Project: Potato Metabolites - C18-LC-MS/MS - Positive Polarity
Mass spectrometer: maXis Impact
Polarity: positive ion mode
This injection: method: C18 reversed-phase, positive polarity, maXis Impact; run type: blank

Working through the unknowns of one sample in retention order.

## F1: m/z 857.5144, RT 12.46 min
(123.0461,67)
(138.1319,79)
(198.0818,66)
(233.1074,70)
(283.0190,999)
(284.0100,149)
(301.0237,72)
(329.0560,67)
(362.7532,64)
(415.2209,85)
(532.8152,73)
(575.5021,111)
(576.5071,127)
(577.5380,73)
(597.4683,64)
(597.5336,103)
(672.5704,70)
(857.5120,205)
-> Likely the lipid PI 34:2 (C43H79O13P, [M+Na]+).
Peak assignments: 577.5380 C41H69O+; 857.5120 C43H79NaO13P+ precursor

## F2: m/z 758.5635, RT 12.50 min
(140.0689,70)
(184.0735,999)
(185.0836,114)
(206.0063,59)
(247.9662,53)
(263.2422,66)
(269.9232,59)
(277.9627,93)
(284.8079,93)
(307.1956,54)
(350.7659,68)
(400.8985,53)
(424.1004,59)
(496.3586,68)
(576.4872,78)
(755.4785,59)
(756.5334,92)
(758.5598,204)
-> Best ion formula, uncertain: C42H81NO8P+. A better scan would help confirm this.
Peak assignments: 184.0735 C5H15NO4P+; 185.0836 C12H11NO+•; 206.0063 C2H9NO8P+; 496.3586 C28H51NO4P+; 758.5598 C42H81NO8P+ precursor

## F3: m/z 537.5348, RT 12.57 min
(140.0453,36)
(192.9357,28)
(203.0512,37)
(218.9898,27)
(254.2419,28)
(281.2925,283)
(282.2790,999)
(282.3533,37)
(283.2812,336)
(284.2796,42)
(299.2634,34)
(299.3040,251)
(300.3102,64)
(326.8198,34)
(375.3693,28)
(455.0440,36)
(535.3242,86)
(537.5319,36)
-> Ion C34H69N2O2+, likely [M+H]+ of C34H68N2O2; structure open. A better scan would help confirm this.
Peak assignments: 282.2790 C18H36NO+; 299.3040 C18H39N2O+; 537.5319 C34H69N2O2+ precursor
Chance of each structure for C34H68N2O2 [M+H]+: N-[2-(hexadecanoylamino)ethyl]hexadecanamide, CCCCCCCCCCCCCCCC(=O)NCCNC(=O)CCCCCCCCCCCCCCC: 37%; 2-hexyl-N-[2-(2-hexyldecanoylamino)ethyl]decanamide, CCCCCCCCC(CCCCCC)C(=O)NCCNC(=O)C(CCCCCC)CCCCCCCC: 5%; something else: 58%

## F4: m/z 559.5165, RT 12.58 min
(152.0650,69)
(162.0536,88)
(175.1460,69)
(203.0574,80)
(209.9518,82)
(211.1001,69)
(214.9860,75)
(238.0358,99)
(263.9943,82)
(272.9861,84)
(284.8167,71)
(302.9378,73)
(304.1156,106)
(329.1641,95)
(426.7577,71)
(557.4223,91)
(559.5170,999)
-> Ion formula C34H68N2NaO2+; adduct and structure open. This ion alone may not settle the call.

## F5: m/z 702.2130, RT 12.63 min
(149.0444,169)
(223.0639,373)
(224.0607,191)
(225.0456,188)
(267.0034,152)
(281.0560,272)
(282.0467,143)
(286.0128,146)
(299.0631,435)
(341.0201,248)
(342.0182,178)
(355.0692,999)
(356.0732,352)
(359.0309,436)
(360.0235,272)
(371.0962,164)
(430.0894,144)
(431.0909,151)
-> Likely siloxane background ion.

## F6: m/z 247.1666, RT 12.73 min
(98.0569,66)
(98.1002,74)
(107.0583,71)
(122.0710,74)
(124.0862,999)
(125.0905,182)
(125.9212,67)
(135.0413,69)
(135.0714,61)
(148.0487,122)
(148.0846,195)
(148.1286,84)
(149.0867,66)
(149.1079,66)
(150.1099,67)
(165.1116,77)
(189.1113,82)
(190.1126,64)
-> Best ion formula, uncertain: C12H19N6+. A better scan would help confirm this.
Peak assignments: 122.0710 C6H8N3+ (loss of C6H11N3); 124.0862 C6H10N3+ (loss of C6H9N3); 149.1079 C9H13N2+ (loss of C3H6N4)
